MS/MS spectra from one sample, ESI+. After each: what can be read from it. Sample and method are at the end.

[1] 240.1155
174.9080 | 26
169.0504 | 25
164.0790 | 94
109.0648 | 30 = C7H9O+
106.0371 | 100
105.0340 | 87 = C7H5O+
95.0858 | 32 = C7H11+
91.0548 | 35 = C7H7+
90.0635 | 25
89.0603 | 27
83.0499 | 33 = C5H7O+
81.0704 | 48 = C6H9+
71.0861 | 35 = C5H11+
69.0706 | 40 = C5H9+
67.0549 | 55 = C5H7+
60.0532 | 38
59.0497 | 60 = C3H7O+
58.0657 | 28 = C3H8N+
57.0707 | 69 = C4H9+
Annotation: Tentative composition C13H19ClNO+. A better scan would help confirm this. It comes off at 8.3 min.

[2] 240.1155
238.0051 | 27
233.1526 | 29
222.1502 | 41
181.0620 | 34
164.0785 | 73
106.0374 | 100
105.0338 | 54 = C7H5O+
99.0438 | 27
95.0860 | 55 = C7H11+
95.0498 | 39 = C6H7O+
89.0601 | 33
82.0740 | 33
81.0706 | 47 = C6H9+
69.0707 | 58 = C5H9+
59.0500 | 64 = C3H7O+
58.0660 | 26 = C3H8N+
57.0707 | 93 = C4H9+
55.0550 | 58 = C4H7+
Annotation: Tentative composition C13H19ClNO+. A better scan would help confirm this. It comes off at 8.3 min.

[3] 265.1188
247.1702 | 35
247.1328 | 100
229.1225 | 38
207.1016 | 31 = C12H15O3+
205.1231 | 59
187.1115 | 35
161.0964 | 46 = C11H13O+
159.1172 | 35 = C12H15+
149.0965 | 41 = C10H13O+
147.0807 | 34 = C10H11O+
135.0805 | 55
133.1013 | 33 = C10H13+
123.0806 | 65 = C8H11O+
121.1015 | 44 = C9H13+
121.0646 | 47 = C8H9O+
119.0860 | 61 = C9H11+
117.0702 | 35 = C9H9+
111.0807 | 36 = C7H11O+
109.0652 | 63 = C7H9O+
107.0859 | 60 = C8H11+
105.0703 | 67 = C8H9+
101.0603 | 36 = C5H9O2+
99.0445 | 91 = C5H7O2+
97.0651 | 31 = C6H9O+
95.0862 | 81 = C7H11+
95.0496 | 51 = C6H7O+
93.0703 | 98 = C7H9+
91.0547 | 52 = C7H7+
85.0654 | 35 = C5H9O+
83.0495 | 45 = C5H7O+
81.0704 | 88 = C6H9+
79.0547 | 34 = C6H7+
71.0498 | 42 = C4H7O+
69.0706 | 50 = C5H9+
67.0549 | 67 = C5H7+
55.0550 | 32 = C4H7+
Annotation: Ion formula C13H17N2O4+; adduct and structure open. Likely class: Carboxylic acids and derivatives. A better scan would help confirm this. It comes off at 8.3 min.

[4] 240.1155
213.0617 | 33
210.9148 | 31
208.0612 | 44
197.0942 | 34
191.9100 | 35
175.8258 | 37
164.0788 | 100
163.0750 | 42
140.0470 | 45
133.0863 | 31
114.0913 | 57 = C6H12NO+
106.0372 | 90
105.0341 | 92 = C7H5O+
96.0892 | 36
95.0862 | 51 = C7H11+
83.0859 | 35 = C6H11+
81.0706 | 40 = C6H9+
71.0863 | 40 = C5H11+
69.0708 | 48 = C5H9+
60.0533 | 37
60.0451 | 33 = C2H6NO+
59.0499 | 58 = C3H7O+
58.0658 | 53 = C3H8N+
57.0707 | 94 = C4H9+
55.0550 | 54 = C4H7+
54.0427 | 28
Annotation: Tentative composition C13H19ClNO+. A better scan would help confirm this. It comes off at 8.2 min.

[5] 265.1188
247.1693 | 50
247.1322 | 100
207.1017 | 35 = C12H15O3+
205.1221 | 41
205.0859 | 30 = C12H13O3+
189.0908 | 35 = C12H13O2+
187.1116 | 35
163.1118 | 36 = C11H15O+
161.0959 | 45 = C11H13O+
159.1170 | 46 = C12H15+
159.0807 | 33 = C11H11O+
145.1014 | 45 = C11H13+
145.0650 | 30 = C10H9O+
137.0965 | 31 = C9H13O+
135.0806 | 34
131.0858 | 46 = C10H11+
123.0807 | 58 = C8H11O+
121.1013 | 57 = C9H13+
119.0854 | 32 = C9H11+
111.0443 | 34 = C6H7O2+
109.1011 | 32 = C8H13+
109.0651 | 54 = C7H9O+
107.0860 | 38 = C8H11+
99.0445 | 72 = C5H7O2+
95.0861 | 80 = C7H11+
95.0494 | 47 = C6H7O+
93.0702 | 89 = C7H9+
91.0544 | 51 = C7H7+
85.0652 | 50 = C5H9O+
83.0495 | 38 = C5H7O+
81.0705 | 83 = C6H9+
79.0548 | 43 = C6H7+
71.0497 | 34 = C4H7O+
69.0706 | 40 = C5H9+
67.0549 | 50 = C5H7+
55.0550 | 32 = C4H7+
Annotation: Ion formula C13H17N2O4+; adduct and structure open. Likely class: Carboxylic acids and derivatives. A better scan would help confirm this. It comes off at 8.3 min.

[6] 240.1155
238.1261 | 26
164.0779 | 45
143.9133 | 29
127.0128 | 41
114.0916 | 36 = C6H12NO+
109.1014 | 42 = C8H13+
106.0370 | 55
105.0337 | 38 = C7H5O+
97.1014 | 23 = C7H13+
96.0887 | 26
95.0859 | 58 = C7H11+
83.0860 | 49 = C6H11+
71.0859 | 42 = C5H11+
69.0705 | 57 = C5H9+
67.0549 | 45 = C5H7+
60.0532 | 23
59.0497 | 34 = C3H7O+
58.0658 | 39 = C3H8N+
57.9914 | 23
57.0707 | 100 = C4H9+
55.9842 | 23
55.0550 | 39 = C4H7+
Annotation: Tentative composition C13H19ClNO+. A better scan would help confirm this. It comes off at 8.3 min.

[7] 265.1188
247.1688 | 41
247.1328 | 72
207.1017 | 46 = C12H15O3+
205.1226 | 62
201.1278 | 32
187.1125 | 34
183.1012 | 32 = C10H15O3+
161.0965 | 35 = C11H13O+
159.1171 | 30 = C12H15+
145.0650 | 30 = C10H9O+
137.0964 | 33 = C9H13O+
135.0809 | 56
133.1011 | 32 = C10H13+
131.0857 | 53 = C10H11+
123.0812 | 51 = C8H11O+
121.1016 | 60 = C9H13+
121.0651 | 32 = C8H9O+
119.0858 | 42 = C9H11+
117.0708 | 30 = C9H9+
109.1018 | 34 = C8H13+
109.0651 | 64 = C7H9O+
107.0861 | 54 = C8H11+
105.0706 | 54 = C8H9+
99.0443 | 100 = C5H7O2+
97.0653 | 33 = C6H9O+
95.0861 | 85 = C7H11+
95.0498 | 58 = C6H7O+
93.0705 | 96 = C7H9+
91.0546 | 40 = C7H7+ benzyl/tropylium
85.0653 | 64 = C5H9O+
81.0706 | 72 = C6H9+
79.0548 | 43 = C6H7+
71.0499 | 43 = C4H7O+
69.0707 | 30 = C5H9+
67.0549 | 69 = C5H7+
55.0551 | 33 = C4H7+
Annotation: Likely Phenylacetylglutamine, NC(=O)CCC(NC(=O)Cc1ccccc1)C(=O)O (C13H16N2O4, [M+H]+). Likely class: Carboxylic acids and derivatives. A better scan would help confirm this. It comes off at 8.2 min.
Ranked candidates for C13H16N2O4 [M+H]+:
- Phenylacetylglutamine, NC(=O)CCC(NC(=O)Cc1ccccc1)C(=O)O: 75%
- something else: 25%

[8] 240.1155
222.1166 | 28
182.1534 | 31
164.0791 | 58
140.0465 | 38
127.0123 | 31
114.0913 | 30 = C6H12NO+
106.0376 | 64
105.0335 | 46 = C7H5O+
95.0862 | 40 = C7H11+
85.1018 | 35 = C6H13+
83.0856 | 27 = C6H11+
69.0705 | 56 = C5H9+
67.0549 | 33 = C5H7+
59.0499 | 64 = C3H7O+
57.0706 | 100 = C4H9+
55.0550 | 33 = C4H7+
Annotation: Tentative composition C13H19ClNO+. A better scan would help confirm this. It comes off at 8.3 min.

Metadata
Source given for the study: chemicals
Acquired on: Q Exactive Plus
Material: cyclobenzaprine
Setting: Metal surface
Time: 45 min
Dose: 0.005 uM
Title: Swabbing Project Massive Documents data
Accession: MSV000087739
